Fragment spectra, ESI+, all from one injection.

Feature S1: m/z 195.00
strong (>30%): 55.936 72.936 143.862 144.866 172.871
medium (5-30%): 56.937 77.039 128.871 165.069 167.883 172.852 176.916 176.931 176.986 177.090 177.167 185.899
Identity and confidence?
Likely inorganic or metal-containing ion. This scan alone may not settle the call. It comes off at 20.0 min.

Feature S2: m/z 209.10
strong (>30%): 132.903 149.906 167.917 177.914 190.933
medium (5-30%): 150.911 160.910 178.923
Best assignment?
Likely inorganic or metal-containing ion. It comes off at 20.0 min.

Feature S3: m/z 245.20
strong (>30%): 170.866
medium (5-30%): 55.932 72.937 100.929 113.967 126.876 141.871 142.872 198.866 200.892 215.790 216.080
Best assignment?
Likely inorganic or metal-containing ion. This scan alone may not settle the call. It comes off at 20.0 min.

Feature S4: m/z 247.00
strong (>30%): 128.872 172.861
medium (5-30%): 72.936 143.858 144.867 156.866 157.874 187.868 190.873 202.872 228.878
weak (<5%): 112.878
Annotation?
Likely inorganic or metal-containing ion. It comes off at 20.0 min.

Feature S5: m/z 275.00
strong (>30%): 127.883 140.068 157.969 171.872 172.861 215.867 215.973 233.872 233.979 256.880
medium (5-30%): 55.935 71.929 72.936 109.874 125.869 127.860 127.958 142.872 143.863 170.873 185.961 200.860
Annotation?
Likely inorganic or metal-containing ion. This scan alone may not settle the call. It comes off at 20.0 min.

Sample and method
Sample origin: Mus musculus
Acquired on: ABI Sciex 5600 TripleTOF
Genotype: wild type
Treatment: none (chow diet)
Material: serum
This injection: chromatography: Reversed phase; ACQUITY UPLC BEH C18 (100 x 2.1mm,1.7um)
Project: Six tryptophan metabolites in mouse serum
